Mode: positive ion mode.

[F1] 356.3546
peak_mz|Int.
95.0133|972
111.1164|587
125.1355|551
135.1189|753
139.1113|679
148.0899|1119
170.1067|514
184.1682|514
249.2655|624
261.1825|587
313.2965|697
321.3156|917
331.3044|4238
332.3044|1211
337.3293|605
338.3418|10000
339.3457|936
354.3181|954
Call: Likely formula C22H45NO2 ([M+H]+, ion C22H46NO2+). This scan alone may not settle the call. (p = 0.84). RT = 7.1 min.
Peak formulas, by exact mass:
  m/z 338.3418 C22H44NO+
  m/z 321.3156 C22H41O+
  m/z 184.1682 C11H22NO+
  m/z 139.1113 C9H15O+
  m/z 111.1164 C8H15+

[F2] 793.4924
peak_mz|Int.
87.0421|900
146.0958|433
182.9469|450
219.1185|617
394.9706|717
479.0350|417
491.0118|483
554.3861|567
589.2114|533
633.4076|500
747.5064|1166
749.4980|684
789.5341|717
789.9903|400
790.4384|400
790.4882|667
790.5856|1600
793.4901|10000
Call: Ion formula C38H74NaO15+; adduct and structure open. Another ion of the same compound would help confirm this. RT = 6.7 min

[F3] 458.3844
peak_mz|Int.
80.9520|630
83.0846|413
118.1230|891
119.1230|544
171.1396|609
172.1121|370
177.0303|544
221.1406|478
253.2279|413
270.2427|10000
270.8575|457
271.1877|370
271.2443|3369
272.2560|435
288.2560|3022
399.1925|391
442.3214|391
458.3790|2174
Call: Best ion formula, uncertain: C26H52NO5+. This scan alone may not settle the call. (p = 0.89). RT = 6.9 min.
Peak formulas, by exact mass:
  m/z 458.3790 C26H52NO5+ (precursor)
  m/z 272.2560 C16H34NO2+
  m/z 270.2427 C16H32NO2+
  m/z 118.1230 C6H16NO+
  m/z 83.0846 C6H11+

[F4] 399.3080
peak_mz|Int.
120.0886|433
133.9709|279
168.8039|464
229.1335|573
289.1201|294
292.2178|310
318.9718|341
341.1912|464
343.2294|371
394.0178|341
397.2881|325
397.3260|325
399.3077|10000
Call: Best ion formula, uncertain: C21H44NaO5+. Another ion of the same compound would help confirm this. RT = 6.7 min

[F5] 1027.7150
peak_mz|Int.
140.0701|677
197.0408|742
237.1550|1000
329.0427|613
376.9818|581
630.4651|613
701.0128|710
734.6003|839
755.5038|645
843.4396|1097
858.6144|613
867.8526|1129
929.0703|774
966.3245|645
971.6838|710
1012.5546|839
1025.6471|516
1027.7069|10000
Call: Best ion formula, uncertain: C51H104NaO18+. Another ion of the same compound would help confirm this. RT = 6.8 min

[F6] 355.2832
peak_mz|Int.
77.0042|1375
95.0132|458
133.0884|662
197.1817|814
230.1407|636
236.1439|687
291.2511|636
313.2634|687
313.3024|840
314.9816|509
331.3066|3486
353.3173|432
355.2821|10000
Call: Best ion formula, uncertain: C21H39O4+. This scan alone may not settle the call. RT = 6.7 min

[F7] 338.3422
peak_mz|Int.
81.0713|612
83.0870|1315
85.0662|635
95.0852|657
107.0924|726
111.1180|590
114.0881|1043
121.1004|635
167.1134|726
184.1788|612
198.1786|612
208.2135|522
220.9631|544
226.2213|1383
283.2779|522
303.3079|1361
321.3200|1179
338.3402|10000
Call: Best ion formula, uncertain: C22H44NO+. RT = 7.1 min

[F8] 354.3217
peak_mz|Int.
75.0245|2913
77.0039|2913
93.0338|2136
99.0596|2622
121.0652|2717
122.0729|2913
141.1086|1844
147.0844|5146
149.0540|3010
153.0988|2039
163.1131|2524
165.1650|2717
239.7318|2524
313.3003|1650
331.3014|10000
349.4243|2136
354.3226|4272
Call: By mass alone: 121.0652 C8H9O+, 93.0338 C6H5O+. RT = 6.9 min

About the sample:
Mass spectrometer: maXis
Study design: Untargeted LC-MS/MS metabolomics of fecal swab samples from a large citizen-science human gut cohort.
Run type: blank
Title: AmericanGut3K dataset
Accession: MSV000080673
